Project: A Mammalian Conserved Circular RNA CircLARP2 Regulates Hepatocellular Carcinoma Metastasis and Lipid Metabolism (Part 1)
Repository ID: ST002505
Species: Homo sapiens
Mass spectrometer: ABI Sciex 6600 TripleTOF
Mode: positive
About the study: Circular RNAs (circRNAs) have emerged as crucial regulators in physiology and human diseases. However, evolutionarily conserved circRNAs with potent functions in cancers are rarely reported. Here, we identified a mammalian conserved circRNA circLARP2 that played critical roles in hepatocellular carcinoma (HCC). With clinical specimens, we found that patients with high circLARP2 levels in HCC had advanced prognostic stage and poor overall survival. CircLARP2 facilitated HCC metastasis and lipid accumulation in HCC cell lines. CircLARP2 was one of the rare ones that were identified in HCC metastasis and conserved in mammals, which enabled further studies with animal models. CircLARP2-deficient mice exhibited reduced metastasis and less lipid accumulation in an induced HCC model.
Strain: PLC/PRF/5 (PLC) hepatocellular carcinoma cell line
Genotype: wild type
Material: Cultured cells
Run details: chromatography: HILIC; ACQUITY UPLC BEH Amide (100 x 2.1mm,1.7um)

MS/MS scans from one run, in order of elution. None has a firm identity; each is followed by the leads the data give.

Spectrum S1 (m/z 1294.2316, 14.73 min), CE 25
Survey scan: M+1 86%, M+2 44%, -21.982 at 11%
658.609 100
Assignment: Tentative composition C82H162N2NaO6+. This ion alone may not settle the call. Some main peaks are unassigned, so the spectrum may be mixed.

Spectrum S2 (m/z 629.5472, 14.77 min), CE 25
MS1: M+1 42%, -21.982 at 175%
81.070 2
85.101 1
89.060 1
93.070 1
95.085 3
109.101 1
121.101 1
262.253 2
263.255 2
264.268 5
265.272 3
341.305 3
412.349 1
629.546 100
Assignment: The ion is C39H74NaO4+. This ion alone may not settle the call.
Annotated peaks: 629.546 precursor | 341.305 C21H41O3+ | 121.101 C9H13+ | 109.101 C8H13+ | 95.085 C7H11+ | 93.070 C7H9+ | 85.101 C6H13+ | 81.070 C6H9+

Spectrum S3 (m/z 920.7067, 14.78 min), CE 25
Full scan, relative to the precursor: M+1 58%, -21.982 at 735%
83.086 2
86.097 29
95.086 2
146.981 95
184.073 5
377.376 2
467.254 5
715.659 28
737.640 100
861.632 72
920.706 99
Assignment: Tentative composition C52H100NNaO8P+. Likely class: Glycerophospholipids.
Annotated peaks: 920.706 precursor | 861.632 C49H91NaO8P+ (C3H9N lost) | 467.254 C23H41NaO6P+ | 146.981 C2H5NaO4P+ | 86.097 C5H12N+

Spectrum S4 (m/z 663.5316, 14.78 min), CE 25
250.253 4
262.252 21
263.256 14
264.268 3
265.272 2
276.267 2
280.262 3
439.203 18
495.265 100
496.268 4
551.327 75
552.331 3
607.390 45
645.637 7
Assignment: The ion is C39H76KO5+. This ion alone may not settle the call. Some main peaks are unassigned, so the spectrum may be mixed. The spectrum may be mixed.

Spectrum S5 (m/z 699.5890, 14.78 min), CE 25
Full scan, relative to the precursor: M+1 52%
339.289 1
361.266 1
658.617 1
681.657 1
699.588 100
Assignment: The ion is C43H80NaO5+. This ion alone may not settle the call.

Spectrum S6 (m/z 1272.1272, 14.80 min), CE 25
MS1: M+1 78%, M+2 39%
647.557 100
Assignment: Tentative composition C78H152NaO10+. This ion alone may not settle the call. Some main peaks are unassigned, so the spectrum may be mixed.

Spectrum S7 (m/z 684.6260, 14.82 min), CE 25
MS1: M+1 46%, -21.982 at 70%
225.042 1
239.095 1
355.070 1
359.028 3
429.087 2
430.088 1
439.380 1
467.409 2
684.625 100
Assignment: Likely siloxane background ion.

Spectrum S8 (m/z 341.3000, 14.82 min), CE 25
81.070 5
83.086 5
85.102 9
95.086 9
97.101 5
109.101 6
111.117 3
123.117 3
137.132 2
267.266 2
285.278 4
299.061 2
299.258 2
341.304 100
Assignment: Fragments with one fitting formula: 137.132 C10H17+, 123.117 C9H15+, 111.117 C8H15+, 109.101 C8H13+, 97.101 C7H13+, 95.086 C7H11+, 85.102 C6H13+, 83.086 C6H11+, 81.070 C6H9+. No confident formula. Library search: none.

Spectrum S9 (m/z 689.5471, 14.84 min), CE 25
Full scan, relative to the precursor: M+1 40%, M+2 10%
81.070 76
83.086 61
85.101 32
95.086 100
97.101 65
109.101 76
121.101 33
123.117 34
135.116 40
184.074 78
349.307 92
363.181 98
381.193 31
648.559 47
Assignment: Fragments with one fitting formula: 135.116 C10H15+, 123.117 C9H15+, 121.101 C9H13+, 109.101 C8H13+, 97.101 C7H13+, 95.086 C7H11+, 85.101 C6H13+, 83.086 C6H11+, 81.070 C6H9+. Tentative formulas, best first: C38H77N2O6S+ 0.26. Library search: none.

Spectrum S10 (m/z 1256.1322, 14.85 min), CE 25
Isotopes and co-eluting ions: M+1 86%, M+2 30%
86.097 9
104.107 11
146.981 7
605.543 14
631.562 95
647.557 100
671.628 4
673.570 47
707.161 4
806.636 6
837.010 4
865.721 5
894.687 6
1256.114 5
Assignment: Fragments with one fitting formula: 104.107 C5H14NO+, 86.097 C5H12N+. No confident formula. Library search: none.

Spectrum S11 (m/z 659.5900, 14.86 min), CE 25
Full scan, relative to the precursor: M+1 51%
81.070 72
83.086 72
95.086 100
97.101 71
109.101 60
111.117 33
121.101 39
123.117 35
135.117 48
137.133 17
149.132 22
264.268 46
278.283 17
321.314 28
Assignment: Fragments with one fitting formula: 149.132 C11H17+, 137.133 C10H17+, 135.117 C10H15+, 123.117 C9H15+, 121.101 C9H13+, 111.117 C8H15+, 109.101 C8H13+, 97.101 C7H13+, 95.086 C7H11+, 83.086 C6H11+, 81.070 C6H9+. Tentative formulas, best first: C38H79N2O6+ 0.28. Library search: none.

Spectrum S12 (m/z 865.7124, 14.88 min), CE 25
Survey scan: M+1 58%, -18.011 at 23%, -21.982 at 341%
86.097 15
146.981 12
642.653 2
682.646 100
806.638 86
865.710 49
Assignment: A weak lead: SM 44:1;O2, C49H99N2O6P, [M+Na]+.
Annotated peaks: 865.710 precursor | 682.646 C44H85NNaO2+ | 146.981 C2H5NaO4P+ | 86.097 C5H12N+

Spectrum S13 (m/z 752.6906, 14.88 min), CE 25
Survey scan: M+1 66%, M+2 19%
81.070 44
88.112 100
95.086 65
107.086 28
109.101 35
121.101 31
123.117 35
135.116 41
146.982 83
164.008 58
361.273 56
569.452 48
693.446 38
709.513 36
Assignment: Fragments with one fitting formula: 123.117 C9H15+, 121.101 C9H13+, 109.101 C8H13+, 107.086 C8H11+, 95.086 C7H11+, 88.112 C5H14N+, 81.070 C6H9+. No confident formula. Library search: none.

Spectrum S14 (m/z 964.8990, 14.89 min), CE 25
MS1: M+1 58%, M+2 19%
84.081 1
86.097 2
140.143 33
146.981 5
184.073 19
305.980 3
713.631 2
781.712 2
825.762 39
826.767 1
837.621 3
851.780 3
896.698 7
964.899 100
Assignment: Fragments with one fitting formula: 140.143 C9H18N+, 86.097 C5H12N+. No confident formula. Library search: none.

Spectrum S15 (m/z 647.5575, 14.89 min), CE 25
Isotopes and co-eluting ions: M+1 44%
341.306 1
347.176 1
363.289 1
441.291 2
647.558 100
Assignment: The ion is C39H76NaO5+. This ion alone may not settle the call.
